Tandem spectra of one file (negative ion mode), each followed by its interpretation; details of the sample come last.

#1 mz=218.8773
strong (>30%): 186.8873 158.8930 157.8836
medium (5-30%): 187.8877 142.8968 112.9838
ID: Likely inorganic or metal-containing ion. Retention time: 16.0 min. CE 21.5.

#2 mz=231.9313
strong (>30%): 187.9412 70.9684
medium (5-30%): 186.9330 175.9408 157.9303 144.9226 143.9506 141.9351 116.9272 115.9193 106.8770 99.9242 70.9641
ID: Likely inorganic or metal-containing ion. Retention time: 16.0 min. CE 21.5.

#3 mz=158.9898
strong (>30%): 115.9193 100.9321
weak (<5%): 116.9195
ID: Likely inorganic or metal-containing ion. The spectrum may be mixed. Retention time: 15.9 min. CE 21.5.

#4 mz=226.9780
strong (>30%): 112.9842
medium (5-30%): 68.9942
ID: Likely inorganic or metal-containing ion. A better scan would help confirm this. Retention time: 16.0 min. CE 21.5.

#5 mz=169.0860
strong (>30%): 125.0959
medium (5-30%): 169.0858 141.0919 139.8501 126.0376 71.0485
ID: Precursor loses CO2 to 125.0959. Formula: undetermined. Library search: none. Retention time: 16.0 min. CE 21.5.

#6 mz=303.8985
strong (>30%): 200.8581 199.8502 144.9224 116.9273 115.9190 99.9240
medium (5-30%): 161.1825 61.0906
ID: Likely inorganic or metal-containing ion. Retention time: 16.0 min. CE 21.5.

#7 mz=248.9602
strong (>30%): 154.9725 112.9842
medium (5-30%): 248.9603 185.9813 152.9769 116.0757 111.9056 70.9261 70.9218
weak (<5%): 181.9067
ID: Likely inorganic or metal-containing ion. Retention time: 16.0 min. CE 21.5.

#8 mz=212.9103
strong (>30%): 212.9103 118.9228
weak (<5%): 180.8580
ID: Likely inorganic or metal-containing ion. Retention time: 15.9 min. CE 21.5.

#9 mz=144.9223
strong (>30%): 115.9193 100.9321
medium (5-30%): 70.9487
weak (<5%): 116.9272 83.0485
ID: Likely inorganic or metal-containing ion. Retention time: 16.0 min. CE 21.5.

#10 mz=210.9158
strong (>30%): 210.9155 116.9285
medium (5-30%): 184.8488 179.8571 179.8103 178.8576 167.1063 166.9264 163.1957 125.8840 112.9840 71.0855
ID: Likely inorganic or metal-containing ion. Retention time: 16.0 min. CE 21.5.

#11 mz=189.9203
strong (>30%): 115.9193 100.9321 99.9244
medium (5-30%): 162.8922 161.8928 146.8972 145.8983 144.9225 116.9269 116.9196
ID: Likely inorganic or metal-containing ion. Retention time: 15.9 min. CE 21.5.

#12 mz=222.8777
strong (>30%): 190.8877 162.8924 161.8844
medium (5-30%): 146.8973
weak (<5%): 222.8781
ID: Likely inorganic or metal-containing ion. Retention time: 16.0 min. CE 21.5.

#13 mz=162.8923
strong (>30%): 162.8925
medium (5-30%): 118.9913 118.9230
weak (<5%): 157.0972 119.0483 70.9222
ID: Likely inorganic or metal-containing ion. A better scan would help confirm this. Retention time: 16.0 min. CE 21.5.

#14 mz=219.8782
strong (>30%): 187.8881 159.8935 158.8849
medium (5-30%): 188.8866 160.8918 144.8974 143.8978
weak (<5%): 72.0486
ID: Likely inorganic or metal-containing ion. Retention time: 16.0 min. CE 21.5.

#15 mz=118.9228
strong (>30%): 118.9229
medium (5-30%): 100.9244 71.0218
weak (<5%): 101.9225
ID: Likely inorganic or metal-containing ion. Retention time: 16.0 min. CE 21.5.

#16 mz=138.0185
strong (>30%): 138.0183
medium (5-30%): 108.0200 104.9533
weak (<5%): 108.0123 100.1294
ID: Likely inorganic or metal-containing ion. A better scan would help confirm this. Retention time: 15.9 min. CE 21.5.

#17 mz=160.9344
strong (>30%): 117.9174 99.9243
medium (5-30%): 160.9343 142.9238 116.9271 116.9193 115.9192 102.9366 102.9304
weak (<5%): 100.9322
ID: Likely inorganic or metal-containing ion. The spectrum may be mixed. Retention time: 15.9 min. CE 21.5.

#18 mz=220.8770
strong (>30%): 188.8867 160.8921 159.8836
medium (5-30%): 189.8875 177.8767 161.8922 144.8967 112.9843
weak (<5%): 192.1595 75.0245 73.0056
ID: Likely inorganic or metal-containing ion. Retention time: 16.0 min. CE 21.5.

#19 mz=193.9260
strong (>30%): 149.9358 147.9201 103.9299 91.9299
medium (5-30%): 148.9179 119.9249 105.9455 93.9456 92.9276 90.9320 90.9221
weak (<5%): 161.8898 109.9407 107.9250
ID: Likely inorganic or metal-containing ion. Retention time: 15.9 min. CE 21.5.

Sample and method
Organism or sample type: Solanum lycopersicum
Acquired on: Thermo Q Exactive Plus Orbitrap
Treatment: control (no waterlogging)
Strain: Moneymaker
Material: roots
Method: C30 reversed phase, negative mode
Extract: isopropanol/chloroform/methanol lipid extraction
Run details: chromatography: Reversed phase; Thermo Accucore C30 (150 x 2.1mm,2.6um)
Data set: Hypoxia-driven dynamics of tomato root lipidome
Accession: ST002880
